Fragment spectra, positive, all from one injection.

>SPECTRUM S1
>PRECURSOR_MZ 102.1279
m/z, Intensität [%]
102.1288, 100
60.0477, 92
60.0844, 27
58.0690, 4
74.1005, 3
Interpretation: Best ion formula, uncertain: C6H16N+. RT = 421 s

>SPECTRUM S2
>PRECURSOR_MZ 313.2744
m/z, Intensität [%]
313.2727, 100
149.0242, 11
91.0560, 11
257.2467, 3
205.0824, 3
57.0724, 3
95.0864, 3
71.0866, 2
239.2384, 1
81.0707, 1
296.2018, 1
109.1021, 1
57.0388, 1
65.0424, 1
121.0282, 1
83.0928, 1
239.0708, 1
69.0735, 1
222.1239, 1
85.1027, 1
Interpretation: Best ion formula, uncertain: C19H37O3+. Possibly formed in the source. RT = 421 s

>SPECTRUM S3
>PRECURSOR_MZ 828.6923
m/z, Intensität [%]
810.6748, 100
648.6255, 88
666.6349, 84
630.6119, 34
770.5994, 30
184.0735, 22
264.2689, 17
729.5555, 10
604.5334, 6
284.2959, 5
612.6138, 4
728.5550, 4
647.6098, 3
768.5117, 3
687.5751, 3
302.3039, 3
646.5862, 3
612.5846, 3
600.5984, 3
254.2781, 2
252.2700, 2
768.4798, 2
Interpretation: Best ion formula, uncertain: C48H94NO9+. RT = 424 s.
Fragment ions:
184.0735: C9H12O4+•
264.2689: C18H34N+
284.2959: C18H38NO+
630.6119: C46H78+•
648.6255: C42H82NO3+
666.6349: C42H84NO4+

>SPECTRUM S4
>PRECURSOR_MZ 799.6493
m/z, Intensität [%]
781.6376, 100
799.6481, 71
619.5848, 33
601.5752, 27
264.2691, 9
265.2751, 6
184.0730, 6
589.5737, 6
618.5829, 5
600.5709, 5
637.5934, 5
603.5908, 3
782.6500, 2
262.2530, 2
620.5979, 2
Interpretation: Mass differences fit H2O to 781.6376, C6H12O6 to 619.5848. RT = 427 s

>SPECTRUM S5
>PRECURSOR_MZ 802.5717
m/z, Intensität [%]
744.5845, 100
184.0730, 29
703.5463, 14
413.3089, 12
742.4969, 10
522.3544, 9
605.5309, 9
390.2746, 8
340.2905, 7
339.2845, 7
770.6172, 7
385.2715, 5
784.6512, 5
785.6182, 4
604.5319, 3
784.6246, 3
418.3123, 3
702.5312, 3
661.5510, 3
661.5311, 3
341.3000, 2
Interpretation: Best ion formula, uncertain: C47H81NO7P+. Likely class: Glycerophospholipids. A better scan would help confirm this. RT = 427 s.
Fragment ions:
184.0730: C5H15NO4P+
390.2746: C20H41NO4P+
413.3089: C30H39N+•

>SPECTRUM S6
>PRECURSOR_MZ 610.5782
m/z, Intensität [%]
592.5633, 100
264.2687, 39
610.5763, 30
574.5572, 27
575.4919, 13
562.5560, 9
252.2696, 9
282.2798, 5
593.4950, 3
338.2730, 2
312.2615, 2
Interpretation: Ion C38H76NO4+, likely [M+H]+ of C38H75NO4; structure open. A better scan would help confirm this. RT = 428 s.
Fragment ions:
252.2696: C17H34N+
264.2687: C18H34N+
282.2798: C18H36NO+
562.5560: C37H72NO2+
574.5572: C38H72NO2+
592.5633: C38H74NO3+
610.5763: C38H76NO4+ precursor

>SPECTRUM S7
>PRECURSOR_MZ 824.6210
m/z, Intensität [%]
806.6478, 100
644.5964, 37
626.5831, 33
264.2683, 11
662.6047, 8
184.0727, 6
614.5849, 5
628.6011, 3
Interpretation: Best ion formula, uncertain: C47H87NO8P+. RT = 430 s

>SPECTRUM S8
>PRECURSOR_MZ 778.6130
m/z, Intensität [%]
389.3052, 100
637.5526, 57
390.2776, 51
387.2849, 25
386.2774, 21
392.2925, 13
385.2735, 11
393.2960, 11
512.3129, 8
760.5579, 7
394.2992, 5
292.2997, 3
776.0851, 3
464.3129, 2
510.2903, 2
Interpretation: Probably HexCer 38:1;O2, C44H85NO8, as [M+Na]+. This ion alone may not settle the call. RT = 432 s.
Fragment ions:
385.2735: C25H37O3+
387.2849: C23H40NaO3+
389.3052: C25H41O3+
393.2960: C22H42NaO4+

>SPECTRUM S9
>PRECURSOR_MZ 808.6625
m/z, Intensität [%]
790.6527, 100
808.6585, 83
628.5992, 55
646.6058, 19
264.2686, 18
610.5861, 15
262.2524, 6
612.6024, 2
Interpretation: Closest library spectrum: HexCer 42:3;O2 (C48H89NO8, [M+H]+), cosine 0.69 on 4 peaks; too weak to name it. Mass differences fit H2O to 790.6527, C6H12O6 to 628.5992. RT = 437 s

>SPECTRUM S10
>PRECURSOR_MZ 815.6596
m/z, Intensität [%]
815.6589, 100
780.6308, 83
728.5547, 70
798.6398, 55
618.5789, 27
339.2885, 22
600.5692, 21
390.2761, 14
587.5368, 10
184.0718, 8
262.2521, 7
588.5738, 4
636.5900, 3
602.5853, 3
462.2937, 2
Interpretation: Best ion formula, uncertain: C46H92N2O7P+. RT = 437 s.
Fragment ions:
262.2521: C18H32N+
339.2885: C21H39O3+
600.5692: C40H74NO2+
618.5789: C40H76NO3+
728.5547: C41H79NO7P+
798.6398: C46H89NO7P+
815.6589: C46H92N2O7P+ precursor

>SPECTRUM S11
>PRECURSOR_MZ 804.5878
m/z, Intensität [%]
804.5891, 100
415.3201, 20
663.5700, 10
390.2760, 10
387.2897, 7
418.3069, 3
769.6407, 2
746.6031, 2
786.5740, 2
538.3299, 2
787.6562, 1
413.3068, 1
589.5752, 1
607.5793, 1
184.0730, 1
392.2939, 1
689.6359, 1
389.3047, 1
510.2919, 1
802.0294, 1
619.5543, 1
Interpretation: Tentatively the lipid PE O-42:7 (C47H82NO7P, [M+H]+). RT = 442 s.
Fragment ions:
387.2897: C25H39O3+
390.2760: C20H41NO4P+
415.3201: C27H43O3+
418.3069: C22H45NO4P+
538.3299: C29H49NO6P+
607.5793: C43H75O+
663.5700: C45H75O3+
786.5740: C47H81NO6P+
804.5891: C47H83NO7P+ precursor

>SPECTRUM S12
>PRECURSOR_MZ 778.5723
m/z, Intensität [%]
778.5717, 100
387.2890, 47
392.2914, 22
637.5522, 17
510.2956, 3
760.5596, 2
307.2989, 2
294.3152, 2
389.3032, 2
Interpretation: Tentatively the lipid PE O-40:6 (C45H80NO7P, [M+H]+). RT = 445 s.
Fragment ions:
387.2890: C25H39O3+
392.2914: C20H43NO4P+
510.2956: C27H45NO6P+
760.5596: C45H79NO6P+
778.5717: C45H81NO7P+ precursor

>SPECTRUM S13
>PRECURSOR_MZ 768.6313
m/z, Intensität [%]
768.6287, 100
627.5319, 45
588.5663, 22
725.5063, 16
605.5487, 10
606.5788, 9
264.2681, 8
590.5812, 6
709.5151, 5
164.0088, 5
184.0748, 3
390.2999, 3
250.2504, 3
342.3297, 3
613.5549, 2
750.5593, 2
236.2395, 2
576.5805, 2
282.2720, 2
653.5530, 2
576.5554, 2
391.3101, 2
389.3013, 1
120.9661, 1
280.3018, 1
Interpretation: Mass differences fit C6H10O5 to 606.5788, C6H12O6 to 588.5663. RT = 447 s

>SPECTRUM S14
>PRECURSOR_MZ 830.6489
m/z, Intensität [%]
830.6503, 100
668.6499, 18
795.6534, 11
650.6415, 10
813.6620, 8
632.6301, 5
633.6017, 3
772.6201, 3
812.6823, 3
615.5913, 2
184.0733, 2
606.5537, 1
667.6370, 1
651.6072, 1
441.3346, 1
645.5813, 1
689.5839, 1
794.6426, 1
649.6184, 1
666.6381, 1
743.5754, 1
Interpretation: Probably HexCer 42:3;O2, C48H89NO8, as [M+Na]+. This ion alone may not settle the call. RT = 451 s.
Fragment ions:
184.0733: C10H11NNaO+
615.5913: C38H79O5+
650.6415: C42H84NO3+
668.6499: C42H86NO4+
830.6503: C48H89NNaO8+ precursor

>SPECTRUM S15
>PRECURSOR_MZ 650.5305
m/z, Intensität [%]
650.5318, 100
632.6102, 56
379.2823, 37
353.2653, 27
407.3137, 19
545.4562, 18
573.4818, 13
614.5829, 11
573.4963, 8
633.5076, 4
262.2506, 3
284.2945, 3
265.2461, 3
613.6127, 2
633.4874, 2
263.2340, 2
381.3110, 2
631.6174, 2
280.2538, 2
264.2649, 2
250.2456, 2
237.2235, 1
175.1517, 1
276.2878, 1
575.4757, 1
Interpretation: Best ion formula, uncertain: C39H72NO6+. RT = 456 s

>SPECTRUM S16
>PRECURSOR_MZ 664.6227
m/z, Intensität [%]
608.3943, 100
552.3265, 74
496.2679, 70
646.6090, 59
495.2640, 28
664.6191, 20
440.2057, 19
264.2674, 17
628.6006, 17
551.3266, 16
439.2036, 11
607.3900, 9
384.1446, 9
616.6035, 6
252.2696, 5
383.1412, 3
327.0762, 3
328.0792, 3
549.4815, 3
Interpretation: Best ion formula, uncertain: C42H82NO4+. RT = 457 s

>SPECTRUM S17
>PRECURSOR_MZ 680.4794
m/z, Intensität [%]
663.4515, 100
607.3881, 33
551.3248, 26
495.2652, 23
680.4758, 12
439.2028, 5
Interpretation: Likely Tris(2,4-di-tert-butylphenyl)phosphate, CC(C)(C)c1ccc(OP(=O)(Oc2ccc(C(C)(C)C)cc2C(C)(C)C)Oc2ccc(C(C)(C)C)cc2C(C)(C)C)c(C(C)(C)C)c1 or a close isomer (C42H63O4P, [M+NH4]+). Likely class: Organic phosphoric acids and derivatives. RT = 459 s.
Chance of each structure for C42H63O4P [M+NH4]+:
0.36 Tris(2,4-di-tert-butylphenyl)phosphate, CC(C)(C)c1ccc(OP(=O)(Oc2ccc(C(C)(C)C)cc2C(C)(C)C)Oc2ccc(C(C)(C)C)cc2C(C)(C)C)c(C(C)(C)C)c1
0.04 tris(3,5-ditert-butylphenyl) phosphate, CC(C)(C)c1cc(OP(=O)(Oc2cc(C(C)(C)C)cc(C(C)(C)C)c2)Oc2cc(C(C)(C)C)cc(C(C)(C)C)c2)cc(C(C)(C)C)c1
0.60 none of these
Fragment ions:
439.2028: C26H32O4P+
495.2652: C30H40O4P+
551.3248: C34H48O4P+
607.3881: C38H56O4P+
663.4515: C42H64O4P+
680.4758: C42H67NO4P+ precursor

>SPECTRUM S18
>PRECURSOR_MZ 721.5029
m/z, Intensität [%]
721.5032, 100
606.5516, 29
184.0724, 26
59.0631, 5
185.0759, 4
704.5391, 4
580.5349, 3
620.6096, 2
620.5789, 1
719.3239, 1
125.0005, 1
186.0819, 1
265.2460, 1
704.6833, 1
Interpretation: Best ion formula, uncertain: C44H70N2O4P+. This ion alone may not settle the call. RT = 460 s

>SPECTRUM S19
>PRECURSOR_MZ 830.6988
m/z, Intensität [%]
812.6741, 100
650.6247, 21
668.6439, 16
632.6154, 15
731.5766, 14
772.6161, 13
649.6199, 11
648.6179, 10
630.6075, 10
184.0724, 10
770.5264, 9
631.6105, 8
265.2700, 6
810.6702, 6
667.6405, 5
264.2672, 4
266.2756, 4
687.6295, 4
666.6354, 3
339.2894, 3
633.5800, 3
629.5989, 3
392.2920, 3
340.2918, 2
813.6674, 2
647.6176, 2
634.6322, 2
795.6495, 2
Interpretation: Tentatively the lipid HexCer 42:1;O3 (C48H93NO9, [M+H]+). What was isolated is the M+2 isotope of that ion. RT = 461 s

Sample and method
Organism: Mus musculus
Enos background: +/+
Genotype: db/m
Material: sciatic nerve
Health: control
Data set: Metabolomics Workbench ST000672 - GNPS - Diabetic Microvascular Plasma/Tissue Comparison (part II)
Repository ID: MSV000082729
